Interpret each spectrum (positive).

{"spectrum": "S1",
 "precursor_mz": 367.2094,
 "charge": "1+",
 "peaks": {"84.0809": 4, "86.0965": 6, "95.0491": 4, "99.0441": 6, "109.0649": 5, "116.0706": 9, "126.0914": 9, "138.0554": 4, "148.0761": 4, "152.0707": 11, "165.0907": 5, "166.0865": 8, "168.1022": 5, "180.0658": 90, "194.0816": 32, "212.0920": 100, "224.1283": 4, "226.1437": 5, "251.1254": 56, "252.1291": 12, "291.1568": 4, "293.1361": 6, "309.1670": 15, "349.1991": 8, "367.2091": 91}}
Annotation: Best ion formula, uncertain: C18H32NaO6+. A better scan would help confirm this. Some main peaks are unassigned, so the spectrum may be mixed. RT = 191 s

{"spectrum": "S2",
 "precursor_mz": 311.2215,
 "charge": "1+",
 "peaks": {"71.0494": [29, "C4H7O+"], "81.0700": [24, "C6H9+"], "95.0855": [23, "C7H11+"], "99.0441": [37, "C5H7O2+"], "105.0336": [68, "C7H5O+"], "105.0700": [30, "C8H9+"], "107.0856": [48, "C8H11+"], "109.0649": [23, "C7H9O+"], "109.1014": [18, "C8H13+"], "119.0857": [32, "C9H11+"], "121.1013": [24, "C9H13+"], "125.0964": [26, "C8H13O+"], "127.0755": [19, "C7H11O2+"], "127.1119": [19, "C8H15O+"], "133.1016": [21, "C10H13+"], "135.0807": [18, "C9H11O+"], "145.1012": [19, "C11H13+"], "150.9842": 58, "171.1169": [32, "C13H15+"], "175.1483": [19, "C13H19+"], "194.9744": 23, "209.1179": [18, "C12H17O3+"], "212.9846": 48, "220.9894": 34, "239.0001": 55, "265.0156": 100, "283.0263": 93, "295.0965": 27}}
Annotation: Best ion formula, uncertain: C18H31O4+. A better scan would help confirm this. (p = 0.89). RT = 191 s

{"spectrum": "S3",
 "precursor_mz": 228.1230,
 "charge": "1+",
 "peaks": {"105.0335": [27, "C7H5O+ benzoyl"], "149.0598": [100, "C9H9O2+ (*CCOC(=O)c1ccccc1)"], "150.0631": 11}}
Annotation: [M+NH4]+ of C11H14O4, probably 2-(2-Hydroxyethoxy)ethyl benzoate, O=C(OCCOCCO)c1ccccc1. Likely class: Benzene and substituted derivatives. (p = 0.82). RT = 192 s.
Candidates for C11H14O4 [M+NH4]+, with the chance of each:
- 2-(2-Hydroxyethoxy)ethyl benzoate, O=C(OCCOCCO)c1ccccc1 82%
- something else 18%

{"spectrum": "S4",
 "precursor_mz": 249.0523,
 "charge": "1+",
 "peaks": {"81.0700": [46, "C6H9+"], "85.0650": [41, "C5H9O+"], "93.0700": [52, "C7H9+"], "95.0492": [39, "C6H7O+"], "95.0855": [45, "C7H11+"], "97.0648": [40, "C6H9O+"], "99.0441": [80, "C5H7O2+"], "107.0856": [60, "C8H11+"], "113.0598": [38, "C6H9O2+"], "119.0858": [52, "C9H11+"], "121.1014": [40, "C9H13+"], "123.0808": [60, "C8H11O+"], "131.0858": [65, "C10H11+"], "133.0649": [40, "C9H9O+"], "133.1016": 52, "139.0760": [49, "C8H11O2+"], "145.1013": 71, "147.1170": 44, "155.1073": 38, "171.1171": 61, "173.0963": 95, "189.0551": 39, "189.1278": 60, "191.1072": 100, "231.1379": 83, "232.0968": 52, "233.1541": 45, "249.0526": [47, "C11H14KO4+ precursor"]}}
Annotation: Best ion formula, uncertain: C11H14KO4+. A better scan would help confirm this. (p = 0.76). RT = 194 s

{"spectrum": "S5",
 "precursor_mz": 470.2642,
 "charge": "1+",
 "peaks": {"55.0547": [15, "C4H7+"], "83.0857": [20, "C6H11+"], "86.0965": [9, "C5H12N+"], "126.0916": [21, "C7H12NO+"], "166.0864": [24, "C9H12NO2+"], "178.0865": [6, "C10H12NO2+"], "180.1021": [13, "C10H14NO2+"], "194.0817": [5, "C10H12NO3+"], "285.1599": [7, "C17H21N2O2+"], "344.1734": 4, "345.1809": [100, "C19H25N2O4+"], "346.1844": 23, "470.2650": [59, "C26H36N3O5+ precursor"]}}
Annotation: Best ion formula, uncertain: C26H36N3O5+. May be an in-source fragment. (p = 0.82). RT = 194 s

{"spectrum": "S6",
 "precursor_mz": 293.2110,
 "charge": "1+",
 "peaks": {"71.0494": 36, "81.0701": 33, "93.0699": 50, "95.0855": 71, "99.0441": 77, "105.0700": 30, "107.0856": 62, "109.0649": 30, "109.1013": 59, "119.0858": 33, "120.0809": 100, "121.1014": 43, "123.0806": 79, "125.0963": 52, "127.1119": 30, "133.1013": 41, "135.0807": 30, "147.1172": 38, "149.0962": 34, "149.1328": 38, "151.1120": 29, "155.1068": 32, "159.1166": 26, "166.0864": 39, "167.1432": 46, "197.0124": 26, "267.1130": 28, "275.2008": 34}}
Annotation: Mass differences fit H2O to 275.2008. Small ions: 167.1432 C11H19O+, 159.1166 C12H15+, 155.1068 C9H15O2+, 151.1120 C10H15O+, 149.1328 C11H17+, 149.0962 C10H13O+, 147.1172 C11H15+, 135.0807 C9H11O+, 133.1013 C10H13+, 127.1119 C8H15O+, 125.0963 C8H13O+, 123.0806 C8H11O+, 121.1014 C9H13+, 119.0858 C9H11+, 109.1013 C8H13+, 109.0649 C7H9O+, 107.0856 C8H11+, 105.0700 C8H9+, 99.0441 C5H7O2+, 95.0855 C7H11+, 93.0699 C7H9+, 81.0701 C6H9+, 71.0494 C4H7O+. No confident formula. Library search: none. RT = 195 s

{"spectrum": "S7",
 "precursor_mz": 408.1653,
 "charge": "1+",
 "peaks": {"167.0703": [5, "C9H11O3+"], "180.1021": [6, "C10H14NO2+"], "271.0960": [5, "C16H15O4+"], "281.0808": [10, "C17H13O4+"], "313.1070": [47, "C18H17O5+ (C2H9NO3 lost)"], "314.1107": 10, "355.1177": [100, "C20H19O6+ (2 H2O + NH3 lost)"], "356.1209": 24, "373.1281": [15, "C20H21O7+ (H2O + NH3 lost)"]}}
Annotation: Tentatively COc1cc(CCC(=O)O)cc(-c2cc(CCC(=O)O)cc(OC)c2O)c1O (C20H22O8, [M+NH4]+). Likely class: Phenylpropanoic acids. (p = 0.64). RT = 197 s.
Candidates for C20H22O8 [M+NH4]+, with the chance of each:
- COc1cc(CCC(=O)O)cc(-c2cc(CCC(=O)O)cc(OC)c2O)c1O 64%
- something else 36%

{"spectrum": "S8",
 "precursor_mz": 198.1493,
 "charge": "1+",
 "peaks": {"55.0547": [23, "C4H7+"], "57.0703": [5, "C4H9+"], "74.0966": [6, "C4H12N+"], "81.0700": [7, "C6H9+"], "83.0856": [38, "C6H11+"], "85.0649": [4, "C5H9O+"], "93.0699": [5, "C7H9+"], "95.0855": [7, "C7H11+"], "97.0648": [8, "C6H9O+"], "99.0440": [4, "C5H7O2+ (C6H13N lost)"], "100.0757": [4, "C5H10NO+ (C6H10O lost)"], "106.9920": 14, "107.0857": [4, "C8H11+ (C3H9NO2 lost)"], "109.1013": [4, "C8H13+ (C3H7NO2 lost)"], "121.1014": [9, "C9H13+ (C2H7NO2 lost)"], "123.0806": [5, "C8H11O+ (C3H9NO lost)"], "125.0028": 16, "126.0916": [100, "C7H12NO+ (C4H8O lost)"], "127.0949": 9, "128.9510": 12, "135.1169": [5, "C10H15+ (CH5NO2 lost)"], "146.9616": 5, "153.1388": 5, "158.0028": 14, "158.9612": 7, "198.1493": [18, "C11H20NO2+ precursor"]}}
Annotation: Best ion formula, uncertain: C11H20NO2+. (p = 0.66). RT = 197 s
